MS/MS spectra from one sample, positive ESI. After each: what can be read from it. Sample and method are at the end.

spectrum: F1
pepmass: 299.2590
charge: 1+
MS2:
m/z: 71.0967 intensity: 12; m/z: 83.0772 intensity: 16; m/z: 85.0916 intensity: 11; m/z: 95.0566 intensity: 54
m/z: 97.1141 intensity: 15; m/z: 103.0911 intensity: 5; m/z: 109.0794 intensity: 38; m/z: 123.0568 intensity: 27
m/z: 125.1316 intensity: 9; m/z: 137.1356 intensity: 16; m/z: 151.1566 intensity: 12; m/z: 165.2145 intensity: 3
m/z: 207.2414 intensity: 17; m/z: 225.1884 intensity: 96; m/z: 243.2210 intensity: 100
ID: Ion formula probably C18H35O3+. This scan alone may not settle the call. Some main peaks are unassigned, so the spectrum may be mixed. tR 1372 s.

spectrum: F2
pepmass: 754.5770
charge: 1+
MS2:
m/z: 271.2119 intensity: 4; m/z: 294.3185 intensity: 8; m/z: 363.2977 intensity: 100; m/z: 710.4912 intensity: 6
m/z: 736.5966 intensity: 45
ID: Ion formula C43H81NO7P+; adduct and structure open. tR 1373 s.

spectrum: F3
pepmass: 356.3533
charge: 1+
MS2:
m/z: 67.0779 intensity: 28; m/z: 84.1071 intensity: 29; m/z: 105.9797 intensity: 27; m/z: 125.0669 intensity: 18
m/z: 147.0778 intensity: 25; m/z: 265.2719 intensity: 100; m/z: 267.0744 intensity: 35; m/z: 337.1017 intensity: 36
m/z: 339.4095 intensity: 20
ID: Ion formula probably C22H46NO2+. tR 1374 s.

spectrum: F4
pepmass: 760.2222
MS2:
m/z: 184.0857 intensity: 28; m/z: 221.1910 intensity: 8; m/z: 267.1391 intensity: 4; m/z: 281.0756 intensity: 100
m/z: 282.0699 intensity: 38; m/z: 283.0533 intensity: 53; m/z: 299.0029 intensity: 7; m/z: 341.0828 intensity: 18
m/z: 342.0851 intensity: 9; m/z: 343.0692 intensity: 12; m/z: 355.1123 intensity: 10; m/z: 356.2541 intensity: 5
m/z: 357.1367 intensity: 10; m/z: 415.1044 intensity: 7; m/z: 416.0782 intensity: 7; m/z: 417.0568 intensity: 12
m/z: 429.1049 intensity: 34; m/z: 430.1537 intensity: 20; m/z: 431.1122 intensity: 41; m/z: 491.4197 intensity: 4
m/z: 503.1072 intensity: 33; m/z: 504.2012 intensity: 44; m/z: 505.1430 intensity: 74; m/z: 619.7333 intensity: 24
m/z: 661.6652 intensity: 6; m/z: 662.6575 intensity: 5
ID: Likely siloxane background ion. This scan alone may not settle the call. tR 1376 s.

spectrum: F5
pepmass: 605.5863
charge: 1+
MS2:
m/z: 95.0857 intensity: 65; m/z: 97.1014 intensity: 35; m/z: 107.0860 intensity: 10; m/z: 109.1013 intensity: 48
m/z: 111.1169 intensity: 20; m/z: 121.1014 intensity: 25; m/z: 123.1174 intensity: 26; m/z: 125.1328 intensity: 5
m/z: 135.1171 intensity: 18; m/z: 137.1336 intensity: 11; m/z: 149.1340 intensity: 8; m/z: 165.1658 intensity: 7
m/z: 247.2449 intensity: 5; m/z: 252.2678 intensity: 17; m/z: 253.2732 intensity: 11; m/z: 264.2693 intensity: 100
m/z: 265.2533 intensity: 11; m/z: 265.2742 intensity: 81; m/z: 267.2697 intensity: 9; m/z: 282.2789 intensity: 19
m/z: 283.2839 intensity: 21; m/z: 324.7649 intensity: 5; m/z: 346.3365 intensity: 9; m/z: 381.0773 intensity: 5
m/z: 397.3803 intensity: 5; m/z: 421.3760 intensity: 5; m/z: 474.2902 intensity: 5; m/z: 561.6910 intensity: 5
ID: Small ions: 135.1171 C10H15+, 125.1328 C9H17+, 123.1174 C9H15+, 121.1014 C9H13+, 111.1169 C8H15+, 109.1013 C8H13+, 107.0860 C8H11+, 97.1014 C7H13+, 95.0857 C7H11+. No confident formula. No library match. tR 1377 s.

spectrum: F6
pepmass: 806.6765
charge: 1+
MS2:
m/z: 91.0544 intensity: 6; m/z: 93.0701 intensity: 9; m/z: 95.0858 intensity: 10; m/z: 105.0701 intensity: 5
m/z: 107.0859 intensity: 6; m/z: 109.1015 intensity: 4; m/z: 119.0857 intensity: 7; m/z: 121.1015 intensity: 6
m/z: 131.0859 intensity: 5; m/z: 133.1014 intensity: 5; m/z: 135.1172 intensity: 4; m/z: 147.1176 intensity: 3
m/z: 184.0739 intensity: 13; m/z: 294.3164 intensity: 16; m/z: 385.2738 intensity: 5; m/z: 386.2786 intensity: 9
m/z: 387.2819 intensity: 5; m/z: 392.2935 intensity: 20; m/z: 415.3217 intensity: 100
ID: Small ions: 133.1014 C10H13+, 121.1015 C9H13+, 119.0857 C9H11+, 107.0859 C8H11+, 105.0701 C8H9+, 95.0858 C7H11+, 93.0701 C7H9+, 91.0544 C7H7+. No confident formula. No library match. tR 1377 s.

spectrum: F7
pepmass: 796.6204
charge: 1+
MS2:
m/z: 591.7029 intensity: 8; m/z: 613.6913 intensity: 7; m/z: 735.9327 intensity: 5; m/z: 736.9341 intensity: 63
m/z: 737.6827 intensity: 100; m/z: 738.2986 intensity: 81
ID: Ion formula probably C44H88NNaO7P+. This scan alone may not settle the call. Some main peaks are unassigned, so the spectrum may be mixed. tR 1379 s.

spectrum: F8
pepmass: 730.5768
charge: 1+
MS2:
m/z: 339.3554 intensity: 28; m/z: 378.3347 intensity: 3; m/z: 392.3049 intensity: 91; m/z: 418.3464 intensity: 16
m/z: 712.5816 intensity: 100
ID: Ion formula probably C41H81NO7P+. Some main peaks are unassigned, so the spectrum may be mixed. tR 1381 s.

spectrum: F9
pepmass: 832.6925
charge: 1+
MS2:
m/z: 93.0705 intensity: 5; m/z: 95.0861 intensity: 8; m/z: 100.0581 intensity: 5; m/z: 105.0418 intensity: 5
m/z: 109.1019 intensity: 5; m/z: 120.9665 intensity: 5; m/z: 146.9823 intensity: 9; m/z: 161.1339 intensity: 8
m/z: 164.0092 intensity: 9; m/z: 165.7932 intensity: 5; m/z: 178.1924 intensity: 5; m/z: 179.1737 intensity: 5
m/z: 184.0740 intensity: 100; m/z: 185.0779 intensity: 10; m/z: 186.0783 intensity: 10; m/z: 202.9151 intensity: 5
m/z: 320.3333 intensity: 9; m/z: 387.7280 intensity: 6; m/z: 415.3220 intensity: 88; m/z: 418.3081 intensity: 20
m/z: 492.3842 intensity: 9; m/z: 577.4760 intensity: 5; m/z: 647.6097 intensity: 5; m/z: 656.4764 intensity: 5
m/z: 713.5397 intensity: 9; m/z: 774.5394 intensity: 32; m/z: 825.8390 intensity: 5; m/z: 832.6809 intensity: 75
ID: Small ions: 95.0861 C7H11+, 93.0705 C7H9+. No confident formula. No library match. tR 1381 s.

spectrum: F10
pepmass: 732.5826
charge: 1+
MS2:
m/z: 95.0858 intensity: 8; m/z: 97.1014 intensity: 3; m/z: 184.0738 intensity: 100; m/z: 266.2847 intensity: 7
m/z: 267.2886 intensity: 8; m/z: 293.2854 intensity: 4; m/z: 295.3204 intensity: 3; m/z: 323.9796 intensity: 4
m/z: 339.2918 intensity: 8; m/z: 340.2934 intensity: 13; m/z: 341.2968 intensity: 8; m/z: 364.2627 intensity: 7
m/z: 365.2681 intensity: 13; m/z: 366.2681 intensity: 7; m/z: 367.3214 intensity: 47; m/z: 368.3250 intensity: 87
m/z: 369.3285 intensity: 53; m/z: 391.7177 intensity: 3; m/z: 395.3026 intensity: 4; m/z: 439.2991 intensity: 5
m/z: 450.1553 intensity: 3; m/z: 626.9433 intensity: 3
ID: Ion formula probably C41H81NO7P+. The selected precursor is its M+2 isotope peak. tR 1384 s.

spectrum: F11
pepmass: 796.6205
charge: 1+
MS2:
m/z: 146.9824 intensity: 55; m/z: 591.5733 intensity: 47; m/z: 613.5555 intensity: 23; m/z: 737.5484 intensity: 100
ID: Ion formula probably C44H88NNaO7P+. tR 1388 s.
Annotated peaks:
737.5484 C41H79NaO7P+ loss of C3H9N
591.5733 C39H75O3+
146.9824 C2H5NaO4P+

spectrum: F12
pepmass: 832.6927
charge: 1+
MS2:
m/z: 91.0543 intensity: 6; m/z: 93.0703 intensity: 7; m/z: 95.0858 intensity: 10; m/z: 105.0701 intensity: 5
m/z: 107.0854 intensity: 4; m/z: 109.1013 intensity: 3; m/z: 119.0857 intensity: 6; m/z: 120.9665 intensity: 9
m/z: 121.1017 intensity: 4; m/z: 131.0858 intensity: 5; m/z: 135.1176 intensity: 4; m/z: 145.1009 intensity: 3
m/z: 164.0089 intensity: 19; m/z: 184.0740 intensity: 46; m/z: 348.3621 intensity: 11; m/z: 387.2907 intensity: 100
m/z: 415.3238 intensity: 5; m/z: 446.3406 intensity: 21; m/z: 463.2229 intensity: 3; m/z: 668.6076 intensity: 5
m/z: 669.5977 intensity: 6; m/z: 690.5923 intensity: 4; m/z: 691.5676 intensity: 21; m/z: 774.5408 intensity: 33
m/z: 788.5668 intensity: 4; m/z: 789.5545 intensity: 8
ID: Small ions: 131.0858 C10H11+, 119.0857 C9H11+, 95.0858 C7H11+, 93.0703 C7H9+, 91.0543 C7H7+. No confident formula. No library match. tR 1390 s.

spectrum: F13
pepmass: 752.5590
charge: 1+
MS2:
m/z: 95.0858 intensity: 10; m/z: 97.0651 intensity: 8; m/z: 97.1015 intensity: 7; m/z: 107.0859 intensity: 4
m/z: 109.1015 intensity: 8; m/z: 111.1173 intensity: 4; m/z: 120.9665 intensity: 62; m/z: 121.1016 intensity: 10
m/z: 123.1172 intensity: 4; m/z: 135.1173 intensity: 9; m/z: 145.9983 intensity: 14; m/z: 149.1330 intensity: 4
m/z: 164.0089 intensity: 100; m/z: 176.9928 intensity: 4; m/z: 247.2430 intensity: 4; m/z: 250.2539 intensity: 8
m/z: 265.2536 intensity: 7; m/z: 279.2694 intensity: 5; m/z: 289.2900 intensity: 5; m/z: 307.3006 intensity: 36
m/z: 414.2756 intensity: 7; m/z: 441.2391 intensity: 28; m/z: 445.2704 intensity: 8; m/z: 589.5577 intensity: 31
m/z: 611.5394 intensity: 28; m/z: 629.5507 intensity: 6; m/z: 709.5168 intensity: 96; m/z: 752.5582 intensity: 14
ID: C41H80NNaO7P+; most likely C41H80NO7P as [M+Na]+. No structure assigned. This scan alone may not settle the call. tR 1392 s.
Annotated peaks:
752.5582 precursor
709.5168 C39H75NaO7P+ loss of C2H5N
629.5507 C39H74NaO4+
611.5394 C39H72NaO3+
589.5577 C39H73O3+
445.2704 C21H43NaO6P+
441.2391 C21H39NaO6P+
414.2756 C20H42NNaO4P+
307.3006 C21H39O+
289.2900 C21H37+
279.2694 C19H35O+
265.2536 C18H33O+
250.2539 C17H32N+
176.9928 C3H7NaO5P+
164.0089 C2H8NNaO4P+
145.9983 C2H6NNaO3P+
135.1173 C10H15+
123.1172 C9H15+
121.1016 C9H13+
111.1173 C8H15+
109.1015 C8H13+
97.1015 C7H13+
97.0651 C6H9O+
95.0858 C7H11+

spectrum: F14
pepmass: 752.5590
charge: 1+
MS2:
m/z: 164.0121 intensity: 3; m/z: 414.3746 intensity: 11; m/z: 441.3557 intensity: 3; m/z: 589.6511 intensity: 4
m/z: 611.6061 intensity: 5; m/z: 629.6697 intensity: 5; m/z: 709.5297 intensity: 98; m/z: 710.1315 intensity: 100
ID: Ion formula probably C41H80NNaO7P+. This scan alone may not settle the call. Some main peaks are unassigned, so the spectrum may be mixed. tR 1392 s.

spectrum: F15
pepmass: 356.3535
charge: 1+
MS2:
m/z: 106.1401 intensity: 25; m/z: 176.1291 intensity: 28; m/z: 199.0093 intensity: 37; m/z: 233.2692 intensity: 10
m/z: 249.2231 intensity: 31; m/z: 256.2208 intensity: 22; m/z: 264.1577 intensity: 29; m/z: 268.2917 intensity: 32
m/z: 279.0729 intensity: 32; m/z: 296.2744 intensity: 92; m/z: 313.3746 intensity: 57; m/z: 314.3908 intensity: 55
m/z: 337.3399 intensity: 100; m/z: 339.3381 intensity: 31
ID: Ion formula C22H46NO2+; adduct and structure open. Some main peaks are unassigned, so the spectrum may be mixed. tR 1392 s.

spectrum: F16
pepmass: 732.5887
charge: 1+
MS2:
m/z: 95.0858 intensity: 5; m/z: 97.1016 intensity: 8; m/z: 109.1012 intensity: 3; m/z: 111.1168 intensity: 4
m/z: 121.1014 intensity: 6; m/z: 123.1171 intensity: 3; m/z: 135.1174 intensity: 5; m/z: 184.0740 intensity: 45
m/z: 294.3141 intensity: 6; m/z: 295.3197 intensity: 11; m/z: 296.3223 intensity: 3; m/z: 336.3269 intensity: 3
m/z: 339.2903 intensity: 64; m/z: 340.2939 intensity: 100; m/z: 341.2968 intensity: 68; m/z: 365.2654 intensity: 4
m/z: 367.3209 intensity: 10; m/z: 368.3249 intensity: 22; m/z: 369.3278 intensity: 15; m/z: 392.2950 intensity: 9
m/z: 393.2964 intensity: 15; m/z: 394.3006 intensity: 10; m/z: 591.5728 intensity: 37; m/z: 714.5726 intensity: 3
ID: Ion formula probably C41H83NO7P+. Class: Glycerophospholipids. tR 1393 s.
Annotated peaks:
591.5728 C39H75O3+
367.3209 C23H43O3+
339.2903 C21H39O3+
184.0740 C5H15NO4P+
135.1174 C10H15+
121.1014 C9H13+
97.1016 C7H13+
95.0858 C7H11+

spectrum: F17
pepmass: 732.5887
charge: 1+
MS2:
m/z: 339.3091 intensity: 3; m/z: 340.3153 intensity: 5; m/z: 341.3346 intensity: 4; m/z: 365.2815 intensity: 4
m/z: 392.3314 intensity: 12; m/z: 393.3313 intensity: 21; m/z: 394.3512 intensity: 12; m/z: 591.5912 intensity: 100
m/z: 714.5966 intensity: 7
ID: Ion formula probably C41H83NO7P+. This scan alone may not settle the call. tR 1393 s.

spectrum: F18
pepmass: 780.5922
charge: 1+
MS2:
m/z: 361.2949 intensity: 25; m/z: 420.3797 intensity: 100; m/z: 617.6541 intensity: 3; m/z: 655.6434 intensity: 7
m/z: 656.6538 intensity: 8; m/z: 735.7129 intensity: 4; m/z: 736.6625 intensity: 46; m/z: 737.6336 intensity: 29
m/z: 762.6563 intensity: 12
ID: Ion formula probably C45H83NO7P+. tR 1395 s.

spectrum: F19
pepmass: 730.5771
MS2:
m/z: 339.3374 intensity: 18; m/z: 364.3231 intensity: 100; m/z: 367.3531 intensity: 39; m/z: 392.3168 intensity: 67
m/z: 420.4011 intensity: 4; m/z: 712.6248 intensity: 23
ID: Ion formula probably C41H81NO7P+. This scan alone may not settle the call. tR 1399 s.
Annotated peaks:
392.3168 C24H42NO3+
364.3231 C23H42NO2+

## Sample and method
Organism: Homo sapiens
Mass spectrometer: LTQ Orbitrap Velos
Time: 48 h
Material: cells
Treatment: viral protein NSP10 plasmid
Strain: HEK293T
Dataset: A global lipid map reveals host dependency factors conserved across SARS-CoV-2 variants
